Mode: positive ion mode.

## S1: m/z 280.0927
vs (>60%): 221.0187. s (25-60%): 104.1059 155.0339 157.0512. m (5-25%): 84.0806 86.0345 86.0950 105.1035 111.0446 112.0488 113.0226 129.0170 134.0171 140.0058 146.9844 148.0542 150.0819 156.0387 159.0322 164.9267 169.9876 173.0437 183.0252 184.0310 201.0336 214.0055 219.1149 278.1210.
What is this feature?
Ion formula probably C8H20NNaO6P+. A better scan would help confirm this. Retention time: 0.3 min.

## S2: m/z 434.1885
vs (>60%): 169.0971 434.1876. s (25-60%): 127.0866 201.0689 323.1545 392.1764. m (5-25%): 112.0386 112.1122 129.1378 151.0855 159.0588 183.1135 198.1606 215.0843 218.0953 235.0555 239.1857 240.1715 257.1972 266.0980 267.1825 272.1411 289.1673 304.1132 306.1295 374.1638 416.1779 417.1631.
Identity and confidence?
C17H32N5O4S2+; most likely C17H31N5O4S2 as [M+H]+. No structure assigned. A better scan would help confirm this. Retention time: 0.7 min.
Fragment ions: 112.0386: C5H6NO2+; 112.1122: C7H14N+; 127.0866: C6H11N2O+; 129.1378: C7H17N2+; 159.0588: C6H11N2OS+; 169.0971: C8H13N2O2+; 183.1135: C9H15N2O2+; 198.1606: C10H20N3O+; 215.0843: C9H15N2O2S+; 239.1857: C12H23N4O+; 240.1715: C12H22N3O2+; 257.1972: C12H25N4O2+; 266.0980: C9H20N3O2S2+; 267.1825: C13H23N4O2+; 289.1673: C15H21N4O2+; 306.1295: C12H24N3O2S2+; 323.1545: C15H23N4O2S+; 416.1779: C17H30N5O3S2+; 417.1631: C17H29N4O4S2+; 434.1876: precursor

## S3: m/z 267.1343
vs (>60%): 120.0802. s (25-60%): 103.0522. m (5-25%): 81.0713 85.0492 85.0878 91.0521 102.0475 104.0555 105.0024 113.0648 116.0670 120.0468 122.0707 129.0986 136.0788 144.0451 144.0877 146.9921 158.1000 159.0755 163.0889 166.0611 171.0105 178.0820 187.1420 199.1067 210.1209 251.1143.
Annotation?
Ion formula probably C13H19N2O4+. Retention time: 0.7 min.
Fragment ions: 120.0802: C8H10N+; 144.0451: C9H6NO+; 159.0755: C6H11N2O3+; 199.1067: C9H15N2O3+

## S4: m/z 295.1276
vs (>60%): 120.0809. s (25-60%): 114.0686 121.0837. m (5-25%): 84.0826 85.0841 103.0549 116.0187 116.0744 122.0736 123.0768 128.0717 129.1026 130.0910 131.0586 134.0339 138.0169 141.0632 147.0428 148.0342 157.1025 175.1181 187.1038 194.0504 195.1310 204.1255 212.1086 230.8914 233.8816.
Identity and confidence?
Ion formula probably C14H19N2O5+. Retention time: 0.9 min.
Fragment ions: 103.0549: C8H7+; 120.0809: C8H10N+; 122.0736: C8H10O+•; 123.0768: C3H11N2O3+; 129.1026: C6H13N2O+

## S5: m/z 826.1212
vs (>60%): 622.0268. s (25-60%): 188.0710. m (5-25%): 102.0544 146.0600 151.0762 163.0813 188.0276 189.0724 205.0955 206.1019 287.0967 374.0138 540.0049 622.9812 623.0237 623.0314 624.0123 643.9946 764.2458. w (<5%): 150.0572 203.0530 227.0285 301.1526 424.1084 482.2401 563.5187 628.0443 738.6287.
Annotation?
Fragments with one fitting formula: 151.0762 C9H11O2+, 102.0544 C4H8NO2+. Retention time: 1.4 min.

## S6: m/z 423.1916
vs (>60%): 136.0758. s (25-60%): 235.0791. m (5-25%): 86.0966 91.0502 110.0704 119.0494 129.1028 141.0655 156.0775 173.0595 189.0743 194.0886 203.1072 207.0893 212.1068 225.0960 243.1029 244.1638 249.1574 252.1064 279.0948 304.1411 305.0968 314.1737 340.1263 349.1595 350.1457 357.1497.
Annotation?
Fragments with one fitting formula: 141.0655 C6H9N2O2+, 136.0758 C8H10NO+, 129.1028 C6H13N2O+, 110.0704 C5H8N3+, 86.0966 C5H12N+. Commonly read as 136.0758 (tyrosine immonium), 110.0704 (histidine immonium), 86.0966 (leucine or isoleucine immonium), though other structures fit. Retention time: 1.6 min.

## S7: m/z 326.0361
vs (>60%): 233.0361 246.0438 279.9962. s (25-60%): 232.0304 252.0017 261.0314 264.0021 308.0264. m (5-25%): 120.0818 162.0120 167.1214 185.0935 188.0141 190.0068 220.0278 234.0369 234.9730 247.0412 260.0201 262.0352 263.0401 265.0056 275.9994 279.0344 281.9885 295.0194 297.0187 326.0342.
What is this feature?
Likely Urothion, CSc1c(C(O)CO)sc2nc3nc(N)[nH]c(=O)c3nc12 (C11H11N5O3S2, [M+H]+). Retention time: 1.6 min.
Fragment ions: 162.0120: C7H4N3S+; 220.0278: C8H6N5OS+; 233.0361: C9H7N5OS+•; 246.0438: C10H8N5OS+; 247.0412: C11H9N3O2S+•; 252.0017: C8H6N5OS2+; 261.0314: C10H7N5O2S+•; 279.9962: C9H6N5O2S2+; 281.9885: C9H6N4O3S2+•; 295.0194: C10H9N5O2S2+•; 308.0264: C11H10N5O2S2+; 326.0342: precursor
Structure candidates for C11H11N5O3S2 [M+H]+, most likely first: Urothion, CSc1c(C(O)CO)sc2nc3nc(N)[nH]c(=O)c3nc12 (75%); none of these (25%)

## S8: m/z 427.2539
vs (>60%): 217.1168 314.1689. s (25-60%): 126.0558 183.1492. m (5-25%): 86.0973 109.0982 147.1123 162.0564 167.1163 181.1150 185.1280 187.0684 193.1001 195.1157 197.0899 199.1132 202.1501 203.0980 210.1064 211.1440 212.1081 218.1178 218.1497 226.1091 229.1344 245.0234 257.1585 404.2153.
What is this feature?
Ion formula probably C20H35N4O6+. Retention time: 1.6 min.

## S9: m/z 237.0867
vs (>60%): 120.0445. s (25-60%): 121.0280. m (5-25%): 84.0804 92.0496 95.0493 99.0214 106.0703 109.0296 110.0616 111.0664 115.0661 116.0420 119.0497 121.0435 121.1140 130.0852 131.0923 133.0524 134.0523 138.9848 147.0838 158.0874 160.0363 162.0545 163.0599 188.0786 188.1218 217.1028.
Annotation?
Tentatively 2-[(4-acetamidobenzoyl)amino]acetic acid, CC(=O)Nc1ccc(C(=O)NCC(=O)O)cc1 (C11H12N2O4, [M+H]+). Likely class: Benzene and substituted derivatives. Retention time: 1.6 min.
Fragment ions: 84.0804: C5H10N+; 92.0496: C6H6N+; 95.0493: C6H7O+; 119.0497: C8H7O+; 120.0445: C7H6NO+; 121.0280: C7H5O2+; 162.0545: C9H8NO2+
Structure candidates for C11H12N2O4 [M+H]+, most likely first: 2-[(4-acetamidobenzoyl)amino]acetic acid, CC(=O)Nc1ccc(C(=O)NCC(=O)O)cc1 (54%); Penipacid D, COC(=O)N=C(C)Nc1ccccc1C(=O)O (3%); none of these (43%)

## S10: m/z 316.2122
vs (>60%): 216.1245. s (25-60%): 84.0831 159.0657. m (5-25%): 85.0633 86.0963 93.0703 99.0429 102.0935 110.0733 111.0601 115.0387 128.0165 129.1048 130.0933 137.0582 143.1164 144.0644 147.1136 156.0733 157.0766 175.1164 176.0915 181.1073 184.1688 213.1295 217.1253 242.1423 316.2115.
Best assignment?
C16H30NO5+; most likely C16H29NO5 as [M+H]+. No structure assigned. Retention time: 1.7 min.

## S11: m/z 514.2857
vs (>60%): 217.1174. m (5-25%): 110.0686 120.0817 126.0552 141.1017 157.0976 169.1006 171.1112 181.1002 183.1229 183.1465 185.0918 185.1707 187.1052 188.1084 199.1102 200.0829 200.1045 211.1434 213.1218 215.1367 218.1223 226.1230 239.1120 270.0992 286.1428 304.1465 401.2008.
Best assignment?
C23H40N5O8+; most likely C23H39N5O8 as [M+H]+. No structure assigned. A better scan would help confirm this. Retention time: 1.7 min.
Fragment ions: 120.0817: C8H10N+; 126.0552: C6H8NO2+; 141.1017: C7H13N2O+; 157.0976: C7H13N2O2+; 169.1006: C13H13+; 185.0918: C8H13N2O3+; 199.1102: C12H13N3+•; 211.1434: C11H19N2O2+; 217.1174: C9H17N2O4+; 226.1230: C15H16NO+; 239.1120: C9H19O7+; 270.0992: C13H12N5O2+; 304.1465: C7H22N5O8+

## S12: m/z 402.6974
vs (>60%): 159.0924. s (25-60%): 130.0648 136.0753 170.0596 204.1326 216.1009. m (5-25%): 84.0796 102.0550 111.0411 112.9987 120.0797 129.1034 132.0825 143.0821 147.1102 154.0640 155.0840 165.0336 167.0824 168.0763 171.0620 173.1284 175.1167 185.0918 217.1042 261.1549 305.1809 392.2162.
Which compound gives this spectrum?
Fragments with one fitting formula: 168.0763 C7H10N3O2+, 130.0648 C9H8N+, 102.0550 C4H8NO2+. Commonly read as 130.0648 (indole methylene), though other structures fit. Retention time: 1.7 min.

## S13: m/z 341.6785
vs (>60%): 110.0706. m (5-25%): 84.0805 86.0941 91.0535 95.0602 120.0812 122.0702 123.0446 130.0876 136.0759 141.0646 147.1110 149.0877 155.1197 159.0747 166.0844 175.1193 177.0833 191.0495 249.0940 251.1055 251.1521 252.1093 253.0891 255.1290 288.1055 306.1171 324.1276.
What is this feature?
Fragments with one fitting formula: 136.0759 C8H10NO+, 123.0446 C7H7O2+, 120.0812 C8H10N+, 110.0706 C5H8N3+, 95.0602 C5H7N2+, 91.0535 C7H7+, 84.0805 C5H10N+. Commonly read as 110.0706 (histidine immonium), though other structures fit. Retention time: 1.7 min.

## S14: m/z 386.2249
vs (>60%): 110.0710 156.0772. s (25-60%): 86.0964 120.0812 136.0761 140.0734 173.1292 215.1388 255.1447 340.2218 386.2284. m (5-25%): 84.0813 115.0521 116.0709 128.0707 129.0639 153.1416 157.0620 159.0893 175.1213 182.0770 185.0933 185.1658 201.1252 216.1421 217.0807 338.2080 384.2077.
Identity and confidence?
Neutral losses: CH2O2 to 340.2218. Fragments with one fitting formula: 136.0761 C8H10NO+, 128.0707 C6H10NO2+, 120.0812 C8H10N+, 116.0709 C5H10NO2+, 110.0710 C5H8N3+, 86.0964 C5H12N+, 84.0813 C5H10N+. Commonly read as 136.0761 (tyrosine immonium), 120.0812 (phenylalanine immonium), 110.0710 (histidine immonium), though other structures fit. Retention time: 1.8 min.

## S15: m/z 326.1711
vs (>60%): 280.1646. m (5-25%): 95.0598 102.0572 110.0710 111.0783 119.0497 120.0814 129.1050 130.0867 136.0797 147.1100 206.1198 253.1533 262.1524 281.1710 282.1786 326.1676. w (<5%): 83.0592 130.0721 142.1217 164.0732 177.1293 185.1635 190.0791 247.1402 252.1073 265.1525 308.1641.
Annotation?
Candidate ion formulas, none certain: C15H24N3O5+ (57% of fragment height). Top candidate: [M+H]+ of C15H23N3O5. Assuming C15H24N3O5+: assigned ions: 280.1646 C14H22N3O3+, 253.1533 C13H21N2O3+, 142.1217 C8H16NO+, 130.0867 C6H12NO2+, 120.0814 C8H10N+, 119.0497 C8H7O+, 110.0710 C5H8N3+, 95.0598 C5H7N2+. Retention time: 1.8 min.

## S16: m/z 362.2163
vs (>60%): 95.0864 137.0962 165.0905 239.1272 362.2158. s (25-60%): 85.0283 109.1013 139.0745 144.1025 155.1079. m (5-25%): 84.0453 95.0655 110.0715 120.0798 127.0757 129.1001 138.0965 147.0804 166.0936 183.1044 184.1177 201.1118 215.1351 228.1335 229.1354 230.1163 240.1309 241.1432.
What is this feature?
Probably CAR 10:1;O3, C17H31NO7, as [M+H]+. Retention time: 1.8 min.
Fragment ions: 84.0453: C4H6NO+; 85.0283: C4H5O2+; 95.0864: C7H11+; 109.1013: C8H13+; 120.0798: C8H10N+; 127.0757: C7H11O2+; 137.0962: C9H13O+; 139.0745: C8H11O2+; 144.1025: C7H14NO2+; 147.0804: C10H11O+; 165.0905: C10H13O2+; 183.1044: C13H13N+•; 201.1118: C10H17O4+; 241.1432: C13H21O4+; 362.2158: precursor

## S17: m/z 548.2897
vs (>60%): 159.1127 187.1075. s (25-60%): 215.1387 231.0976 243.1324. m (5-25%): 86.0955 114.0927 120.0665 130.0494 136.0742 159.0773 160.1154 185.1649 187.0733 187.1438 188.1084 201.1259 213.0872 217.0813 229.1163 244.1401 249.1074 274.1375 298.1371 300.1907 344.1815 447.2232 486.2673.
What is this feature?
C23H42N5O10+; most likely C23H41N5O10 as [M+H]+. No structure assigned. Retention time: 1.8 min.
Fragment ions: 86.0955: C5H12N+; 120.0665: C4H10NO3+; 130.0494: C5H8NO3+; 159.0773: C6H11N2O3+; 159.1127: C7H15N2O2+; 185.1649: C10H21N2O+; 187.1075: C8H15N2O3+; 187.1438: C9H19N2O2+; 213.0872: C9H13N2O4+; 215.1387: C10H19N2O3+; 217.0813: C8H13N2O5+; 231.0976: C9H15N2O5+; 243.1324: C9H17N5O3+•; 244.1401: C9H18N5O3+; 249.1074: C9H17N2O6+; 300.1907: C14H26N3O4+; 344.1815: C15H26N3O6+
Structure candidates for C23H41N5O10 [M+H]+, most likely first: CC(C)CC(NC(=O)C(NC(=O)C(N)CO)C(C)C)C(=O)NC(CCC(=O)O)C(=O)NC(C(=O)O)C(C)O (in silico) (14%); none of these (86%)

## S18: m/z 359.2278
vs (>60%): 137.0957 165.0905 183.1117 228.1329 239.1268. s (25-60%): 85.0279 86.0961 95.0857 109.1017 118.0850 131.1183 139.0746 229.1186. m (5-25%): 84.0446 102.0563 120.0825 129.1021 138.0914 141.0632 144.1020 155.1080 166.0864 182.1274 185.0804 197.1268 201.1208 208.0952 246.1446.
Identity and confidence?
C16H31N4O5+; most likely C16H30N4O5 as [M+H]+. No structure assigned. A better scan would help confirm this. Retention time: 1.8 min.
Fragment ions: 84.0446: C4H6NO+; 85.0279: C4H5O2+; 86.0961: C5H12N+; 95.0857: C7H11+; 109.1017: C8H13+; 129.1021: C6H13N2O+; 131.1183: C6H15N2O+; 137.0957: C9H13O+; 138.0914: C8H12NO+; 139.0746: C8H11O2+; 144.1020: C7H14NO2+; 165.0905: C10H13O2+; 166.0864: C9H12NO2+; 185.0804: C9H13O4+; 229.1186: C10H17N2O4+; 239.1268: C13H19O4+; 246.1446: C10H20N3O4+
Structure candidates for C16H30N4O5 [M+H]+, most likely first: Ile-Gln-Val, CCC(C)C(N)C(=O)NC(CCC(N)=O)C(=O)NC(C(=O)O)C(C)C (17%); Leu-Gln-Val, CC(C)CC(N)C(=O)NC(CCC(N)=O)C(=O)NC(C(=O)O)C(C)C (8%); none of these (75%)

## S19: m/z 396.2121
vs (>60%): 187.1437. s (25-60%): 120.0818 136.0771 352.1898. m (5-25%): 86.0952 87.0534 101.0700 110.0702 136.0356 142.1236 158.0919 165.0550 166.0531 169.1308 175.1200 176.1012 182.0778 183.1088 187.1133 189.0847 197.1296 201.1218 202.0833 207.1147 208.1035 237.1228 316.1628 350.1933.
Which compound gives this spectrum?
C19H30N3O6+; most likely C19H29N3O6 as [M+H]+. No structure assigned. Retention time: 1.8 min.
Fragment ions: 101.0700: C4H9N2O+; 142.1236: C8H16NO+; 158.0919: C6H12N3O2+; 165.0550: C9H9O3+; 182.0778: C4H12N3O5+; 187.1437: C9H19N2O2+; 237.1228: C12H17N2O3+; 316.1628: C14H24N2O6+•
Structure candidates for C19H29N3O6 [M+H]+, most likely first: Thr-Ile-Tyr, CCC(C)C(NC(=O)C(N)C(C)O)C(=O)NC(Cc1ccc(O)cc1)C(=O)O (23%); Thr-Leu-Tyr, CC(C)CC(NC(=O)C(N)C(C)O)C(=O)NC(Cc1ccc(O)cc1)C(=O)O (15%); Leu-Thr-Tyr, CC(C)CC(N)C(=O)NC(C(=O)NC(Cc1ccc(O)cc1)C(=O)O)C(C)O (4%); none of these (58%)

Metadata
Organism or sample type: Mus musculus
Mass spectrometer: impact
Sample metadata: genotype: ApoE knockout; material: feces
Dataset: ApoE-Knockout Mice Hypoxia Antibiotics
MassIVE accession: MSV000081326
